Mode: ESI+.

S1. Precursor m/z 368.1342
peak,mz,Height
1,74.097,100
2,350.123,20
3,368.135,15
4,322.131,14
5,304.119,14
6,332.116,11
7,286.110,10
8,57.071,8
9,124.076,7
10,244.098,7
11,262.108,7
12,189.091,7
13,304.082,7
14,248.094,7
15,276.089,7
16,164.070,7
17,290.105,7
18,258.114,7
Likely formula C17H21NO8 ([M+H]+, ion C17H22NO8+). RT 152 s.
Fragment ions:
368.135: C17H22NO8+ (precursor)
304.119: C16H18NO5+ loss of CH2O2 + H2O
304.082: C15H14NO6+ loss of C2H8O2
262.108: C14H16NO4+
258.114: C15H16NO3+
244.098: C14H14NO3+
189.091: C12H13O2+
124.076: C7H10NO+
74.097: C4H12N+
57.071: C4H9+

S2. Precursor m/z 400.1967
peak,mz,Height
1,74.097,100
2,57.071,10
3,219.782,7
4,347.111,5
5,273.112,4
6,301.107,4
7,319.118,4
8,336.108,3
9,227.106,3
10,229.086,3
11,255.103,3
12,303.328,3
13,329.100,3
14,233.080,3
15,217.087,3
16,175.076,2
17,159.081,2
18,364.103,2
Ion formula probably C19H30NO8+. RT 163 s.
Fragment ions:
57.071: C4H9+

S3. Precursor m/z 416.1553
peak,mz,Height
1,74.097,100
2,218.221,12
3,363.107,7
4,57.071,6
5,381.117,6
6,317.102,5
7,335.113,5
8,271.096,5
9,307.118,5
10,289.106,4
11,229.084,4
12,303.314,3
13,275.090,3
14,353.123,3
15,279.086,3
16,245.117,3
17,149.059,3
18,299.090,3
Ion formula probably C18H26NO10+. This scan alone may not settle the call. RT 161 s.
Fragment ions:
335.113: C17H19O7+ loss of CH7NO3
307.118: C16H19O6+
57.071: C4H9+

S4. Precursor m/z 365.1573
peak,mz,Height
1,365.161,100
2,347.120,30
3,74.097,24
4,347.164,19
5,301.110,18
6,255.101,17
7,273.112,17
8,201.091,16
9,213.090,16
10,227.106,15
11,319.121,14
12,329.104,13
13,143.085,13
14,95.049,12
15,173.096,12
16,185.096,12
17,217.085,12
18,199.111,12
Reads as calcium adduct ion (CaC17H29N2O2S+). RT 151 s.

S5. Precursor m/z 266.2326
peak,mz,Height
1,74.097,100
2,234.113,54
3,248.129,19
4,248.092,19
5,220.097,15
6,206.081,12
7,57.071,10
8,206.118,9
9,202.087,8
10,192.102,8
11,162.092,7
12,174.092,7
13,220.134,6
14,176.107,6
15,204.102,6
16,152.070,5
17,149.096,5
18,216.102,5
Ion formula probably C13H32NO4+. The call may need more than this one scan. RT 156 s.

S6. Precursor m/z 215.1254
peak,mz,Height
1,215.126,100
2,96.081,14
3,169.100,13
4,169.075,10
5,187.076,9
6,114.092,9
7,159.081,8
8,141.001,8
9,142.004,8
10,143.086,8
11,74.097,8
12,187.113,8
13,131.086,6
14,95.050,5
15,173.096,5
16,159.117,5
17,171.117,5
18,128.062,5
Composition C9H20NaO4+; not identified further. This ion alone may not settle the call. RT 150 s.

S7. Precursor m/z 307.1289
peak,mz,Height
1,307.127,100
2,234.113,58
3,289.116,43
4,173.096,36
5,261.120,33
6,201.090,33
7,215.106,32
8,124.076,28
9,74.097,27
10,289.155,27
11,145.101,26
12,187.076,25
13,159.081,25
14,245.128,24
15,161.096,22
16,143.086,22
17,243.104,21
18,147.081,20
By mass alone: 143.086 C11H11+, 124.076 C7H10NO+, 74.097 C4H12N+. RT 164 s.

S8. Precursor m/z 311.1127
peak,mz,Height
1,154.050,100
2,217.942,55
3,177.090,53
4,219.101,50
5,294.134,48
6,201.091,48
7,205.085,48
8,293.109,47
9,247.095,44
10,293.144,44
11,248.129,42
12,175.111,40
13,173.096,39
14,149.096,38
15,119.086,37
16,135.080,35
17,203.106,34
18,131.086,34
Likely formula C15H18O7 ([M+H]+, ion C15H19O7+). RT 164 s.
Fragment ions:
203.106: C13H15O2+
201.091: C13H13O2+
175.111: C12H15O+
173.096: C12H13O+
149.096: C10H13O+
135.080: C9H11O+
131.086: C10H11+
119.086: C9H11+

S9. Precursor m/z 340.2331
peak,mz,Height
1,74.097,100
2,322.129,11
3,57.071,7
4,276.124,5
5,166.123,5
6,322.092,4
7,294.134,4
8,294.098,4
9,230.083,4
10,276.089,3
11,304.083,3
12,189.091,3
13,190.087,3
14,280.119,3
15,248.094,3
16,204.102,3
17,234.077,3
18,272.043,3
By mass alone: 74.097 C4H12N+. Formula candidates: C15H34NO7+, score 0.13. RT 156 s.

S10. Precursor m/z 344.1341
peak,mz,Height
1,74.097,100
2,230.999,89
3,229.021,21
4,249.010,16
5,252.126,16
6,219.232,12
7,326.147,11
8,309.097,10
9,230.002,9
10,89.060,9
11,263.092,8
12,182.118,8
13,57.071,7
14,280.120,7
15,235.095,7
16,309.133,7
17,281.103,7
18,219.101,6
Composition C15H22NO8+; not identified further. This scan alone may not settle the call. RT 163 s.

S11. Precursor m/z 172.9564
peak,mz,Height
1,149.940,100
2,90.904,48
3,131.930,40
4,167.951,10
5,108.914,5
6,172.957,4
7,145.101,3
Reads as inorganic or metal-containing ion. RT 159 s.

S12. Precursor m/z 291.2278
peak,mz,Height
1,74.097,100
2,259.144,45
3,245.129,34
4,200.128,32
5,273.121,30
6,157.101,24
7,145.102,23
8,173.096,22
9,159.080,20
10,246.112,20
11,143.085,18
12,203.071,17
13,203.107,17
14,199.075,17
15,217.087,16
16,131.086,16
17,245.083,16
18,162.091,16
Unassigned. RT 150 s.

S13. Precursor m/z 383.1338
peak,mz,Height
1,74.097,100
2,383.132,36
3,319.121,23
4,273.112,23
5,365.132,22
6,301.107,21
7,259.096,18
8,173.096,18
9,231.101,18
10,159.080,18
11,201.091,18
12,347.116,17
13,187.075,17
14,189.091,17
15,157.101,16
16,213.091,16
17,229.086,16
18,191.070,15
Likely formula C18H22O9 ([M+H]+, ion C18H23O9+). RT 156 s.
Fragment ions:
383.132: C18H23O9+ (precursor)
301.107: C17H17O5+ loss of CH6O4
273.112: C16H17O4+
231.101: C14H15O3+
229.086: C14H13O3+
213.091: C14H13O2+
201.091: C13H13O2+
189.091: C12H13O2+
187.075: C12H11O2+
173.096: C12H13O+
159.080: C11H11O+
157.101: C12H13+

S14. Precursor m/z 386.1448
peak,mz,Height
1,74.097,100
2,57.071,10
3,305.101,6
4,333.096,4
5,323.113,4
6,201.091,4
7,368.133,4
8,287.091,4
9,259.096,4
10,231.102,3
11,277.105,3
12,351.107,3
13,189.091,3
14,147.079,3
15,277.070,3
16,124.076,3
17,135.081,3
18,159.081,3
Ion formula probably C17H24NO9+. This ion alone may not settle the call. RT 166 s.
Fragment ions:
323.113: C16H19O7+ loss of CH5NO2
201.091: C13H13O2+
57.071: C4H9+

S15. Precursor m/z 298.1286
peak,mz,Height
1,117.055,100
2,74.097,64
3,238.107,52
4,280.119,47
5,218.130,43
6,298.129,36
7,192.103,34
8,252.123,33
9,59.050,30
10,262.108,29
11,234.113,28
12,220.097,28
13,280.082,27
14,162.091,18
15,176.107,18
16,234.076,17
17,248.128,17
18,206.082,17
Likely formula C14H19NO6 ([M+H]+, ion C14H20NO6+). RT 163 s.
Fragment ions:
298.129: C14H20NO6+ (precursor)
280.119: C14H18NO5+ loss of H2O
262.108: C14H16NO4+ loss of 2 H2O
252.123: C13H18NO4+ loss of CH2O2
234.113: C13H16NO3+ loss of CH2O2 + H2O
234.076: C12H12NO4+ loss of C2H8O2
220.097: C12H14NO3+ loss of C2H6O3
206.082: C11H12NO3+ loss of C3H8O3
192.103: C11H14NO2+
176.107: C11H14NO+
117.055: C5H9O3+
74.097: C4H12N+
59.050: C3H7O+

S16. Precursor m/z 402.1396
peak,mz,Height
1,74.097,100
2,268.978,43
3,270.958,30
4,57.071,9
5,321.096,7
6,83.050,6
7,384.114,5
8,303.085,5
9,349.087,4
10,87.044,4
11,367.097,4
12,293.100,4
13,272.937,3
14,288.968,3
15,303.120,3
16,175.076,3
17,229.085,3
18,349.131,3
By mass alone: 83.050 C5H7O+, 74.097 C4H12N+, 57.071 C4H9+. RT 161 s.

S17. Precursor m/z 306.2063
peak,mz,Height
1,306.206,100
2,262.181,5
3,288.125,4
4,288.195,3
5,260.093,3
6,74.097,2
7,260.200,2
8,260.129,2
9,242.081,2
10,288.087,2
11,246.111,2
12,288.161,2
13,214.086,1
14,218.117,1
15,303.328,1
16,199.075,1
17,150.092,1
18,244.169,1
Composition C18H28NO3+; not identified further. RT 161 s.

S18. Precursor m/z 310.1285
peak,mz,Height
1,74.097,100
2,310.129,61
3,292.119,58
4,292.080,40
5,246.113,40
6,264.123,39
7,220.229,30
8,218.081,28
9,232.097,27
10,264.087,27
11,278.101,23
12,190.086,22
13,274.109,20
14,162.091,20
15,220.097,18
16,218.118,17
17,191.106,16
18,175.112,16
Likely formula C15H19NO6 ([M+H]+, ion C15H20NO6+). RT 158 s.
Fragment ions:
310.129: C15H20NO6+ (precursor)
292.119: C15H18NO5+ loss of H2O
274.109: C15H16NO4+ loss of 2 H2O
264.123: C14H18NO4+ loss of CH2O2
264.087: C13H14NO5+ loss of C2H6O
246.113: C14H16NO3+ loss of CH2O2 + H2O
232.097: C13H14NO3+ loss of C2H6O3
220.097: C12H14NO3+ loss of C3H6O3
218.118: C13H16NO2+ loss of C2H4O4
218.081: C12H12NO3+ loss of C3H8O3
191.106: C12H15O2+
190.086: C11H12NO2+
175.112: C12H15O+
162.091: C10H12NO+
74.097: C4H12N+

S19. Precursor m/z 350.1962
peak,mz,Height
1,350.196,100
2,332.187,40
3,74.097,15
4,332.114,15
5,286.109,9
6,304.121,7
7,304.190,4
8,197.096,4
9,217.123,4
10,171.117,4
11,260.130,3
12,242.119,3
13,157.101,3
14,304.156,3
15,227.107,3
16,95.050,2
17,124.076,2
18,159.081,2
Ion formula probably C19H28NO5+. RT 162 s.
Fragment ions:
350.196: C19H28NO5+ (precursor)
332.187: C19H26NO4+ loss of H2O
217.123: C14H17O2+
171.117: C13H15+
159.081: C11H11O+
157.101: C12H13+
124.076: C7H10NO+
95.050: C6H7O+
74.097: C4H12N+

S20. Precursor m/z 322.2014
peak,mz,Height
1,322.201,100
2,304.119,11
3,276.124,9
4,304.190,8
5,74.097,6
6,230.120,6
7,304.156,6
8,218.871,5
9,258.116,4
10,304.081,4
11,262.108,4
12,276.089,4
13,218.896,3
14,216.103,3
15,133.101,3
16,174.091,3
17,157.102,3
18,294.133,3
Ion formula probably C18H28NO4+. RT 165 s.

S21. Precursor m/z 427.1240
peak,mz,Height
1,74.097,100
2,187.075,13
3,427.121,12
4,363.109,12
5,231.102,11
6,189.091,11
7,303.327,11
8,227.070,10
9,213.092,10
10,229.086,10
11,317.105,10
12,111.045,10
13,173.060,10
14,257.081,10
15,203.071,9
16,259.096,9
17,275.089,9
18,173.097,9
Neutral losses: CH2O2 + H2O to 363.109. By mass alone: 111.045 C6H7O2+, 74.097 C4H12N+. RT 161 s.

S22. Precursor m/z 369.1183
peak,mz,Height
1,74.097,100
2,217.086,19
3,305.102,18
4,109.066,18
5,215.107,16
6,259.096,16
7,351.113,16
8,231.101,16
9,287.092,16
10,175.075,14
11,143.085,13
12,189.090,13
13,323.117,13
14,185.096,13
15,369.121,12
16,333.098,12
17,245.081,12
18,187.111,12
Likely formula C17H20O9 ([M+H]+, ion C17H21O9+). RT 164 s.
Fragment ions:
369.121: C17H21O9+ (precursor)
333.098: C17H17O7+ loss of 2 H2O
305.102: C16H17O6+ loss of CH2O2 + H2O
287.092: C16H15O5+ loss of CH6O4
245.081: C14H13O4+
231.101: C14H15O3+
217.086: C13H13O3+
215.107: C14H15O2+
187.111: C13H15O+
185.096: C13H13O+
143.085: C11H11+
109.066: C7H9O+

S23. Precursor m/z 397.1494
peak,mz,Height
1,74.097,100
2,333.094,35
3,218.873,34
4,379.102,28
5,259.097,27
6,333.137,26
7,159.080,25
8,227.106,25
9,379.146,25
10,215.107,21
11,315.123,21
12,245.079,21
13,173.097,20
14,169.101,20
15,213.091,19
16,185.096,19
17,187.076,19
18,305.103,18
Ion formula probably C19H25O9+. This scan alone may not settle the call. RT 152 s.

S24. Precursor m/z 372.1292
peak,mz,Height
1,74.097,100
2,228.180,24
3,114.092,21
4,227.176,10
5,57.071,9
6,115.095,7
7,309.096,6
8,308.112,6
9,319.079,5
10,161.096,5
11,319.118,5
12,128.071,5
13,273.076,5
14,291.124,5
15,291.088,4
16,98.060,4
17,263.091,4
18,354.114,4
Ion formula probably C16H22NO9+. This scan alone may not settle the call. RT 154 s.
Fragment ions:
273.076: C15H13O5+ loss of CH9NO4
263.091: C14H15O5+
161.096: C11H13O+
57.071: C4H9+

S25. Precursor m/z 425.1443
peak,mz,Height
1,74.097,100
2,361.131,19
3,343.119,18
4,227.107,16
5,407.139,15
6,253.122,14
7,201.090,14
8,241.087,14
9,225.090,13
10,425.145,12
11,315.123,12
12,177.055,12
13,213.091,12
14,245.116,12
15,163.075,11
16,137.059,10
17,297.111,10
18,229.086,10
Ion formula probably C20H25O10+. This ion alone may not settle the call. RT 165 s.

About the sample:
Source given for the study: environmental samples
Instrument: Q Exactive
Material: seawater dissolved organic matter (PPL extract)
Setting: shipboard incubation experiment
Method: LC-MS/MS positive mode, Q Exactive
Data set: LC-MS/MS based (pos mode) non-targeted Metabolomics from PPL solid-extracted DOM from EXPORTS ReRun
Keywords: dom, EXPORTS, Marine Metabolomics
